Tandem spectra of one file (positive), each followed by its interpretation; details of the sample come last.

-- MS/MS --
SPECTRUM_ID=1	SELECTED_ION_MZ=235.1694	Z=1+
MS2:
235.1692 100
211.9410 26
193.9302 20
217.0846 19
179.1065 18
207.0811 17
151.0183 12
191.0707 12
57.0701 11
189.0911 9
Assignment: The ion is C15H23O2+. This scan alone may not settle the call. Retention time: 2.6 min.

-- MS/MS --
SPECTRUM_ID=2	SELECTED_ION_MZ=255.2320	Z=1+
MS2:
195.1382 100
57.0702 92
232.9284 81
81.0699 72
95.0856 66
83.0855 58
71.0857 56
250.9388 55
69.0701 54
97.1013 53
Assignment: The ion is C16H31O2+. Class: Fatty Acyls. Confidence 1.00. Retention time: 2.6 min.

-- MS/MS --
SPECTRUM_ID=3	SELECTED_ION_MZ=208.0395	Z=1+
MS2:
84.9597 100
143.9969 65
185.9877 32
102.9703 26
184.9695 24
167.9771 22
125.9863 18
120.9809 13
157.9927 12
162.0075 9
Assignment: Probably not a sample metabolite as such: calcium adduct ion, CaC7H10N3O2+. Confidence 0.63. Retention time: 2.6 min.

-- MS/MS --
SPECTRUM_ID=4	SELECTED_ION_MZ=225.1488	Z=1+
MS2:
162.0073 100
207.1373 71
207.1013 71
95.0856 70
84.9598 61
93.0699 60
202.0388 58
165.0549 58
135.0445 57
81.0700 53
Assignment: C13H21O3+; most likely C13H20O3 as [M+H]+. No structure assigned. Confidence 0.77. Retention time: 2.7 min.

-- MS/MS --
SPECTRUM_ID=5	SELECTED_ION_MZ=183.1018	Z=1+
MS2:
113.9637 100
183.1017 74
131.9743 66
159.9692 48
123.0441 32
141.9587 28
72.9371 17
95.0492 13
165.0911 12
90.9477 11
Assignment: C10H15O3+; most likely C10H14O3 as [M+H]+. No structure assigned. Much of the strong signal is not assigned to this ion. Retention time: 2.7 min.

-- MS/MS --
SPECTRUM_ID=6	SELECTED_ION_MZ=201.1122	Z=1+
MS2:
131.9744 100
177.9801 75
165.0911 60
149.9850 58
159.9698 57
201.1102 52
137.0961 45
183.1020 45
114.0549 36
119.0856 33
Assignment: Neutral losses: H2O to 183.1020, 2 H2O to 165.0911, CH2O2 + H2O to 137.0961. Small ions: 137.0961 C9H13O+. Retention time: 2.7 min.

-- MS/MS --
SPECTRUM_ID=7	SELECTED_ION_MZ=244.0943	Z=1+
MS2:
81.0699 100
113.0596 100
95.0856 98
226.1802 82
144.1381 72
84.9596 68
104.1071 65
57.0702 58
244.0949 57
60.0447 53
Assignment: C12H15NNaO3+; most likely C12H15NO3 as [M+Na]+. No structure assigned. This scan alone may not settle the call. Confidence 0.74. Retention time: 2.6 min.

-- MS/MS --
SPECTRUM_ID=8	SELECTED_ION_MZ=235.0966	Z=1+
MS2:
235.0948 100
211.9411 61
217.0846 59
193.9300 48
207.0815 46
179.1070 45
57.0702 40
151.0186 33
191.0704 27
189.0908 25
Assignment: The ion is C13H15O4+. Retention time: 2.7 min.

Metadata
MS platform: Q Exactive
Study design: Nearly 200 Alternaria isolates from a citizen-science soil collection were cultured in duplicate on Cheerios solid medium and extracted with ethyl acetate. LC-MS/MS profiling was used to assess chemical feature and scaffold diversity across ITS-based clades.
Run type: blank
Method: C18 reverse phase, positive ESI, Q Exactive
Study: Chemical and Genetic Fungal Diversity
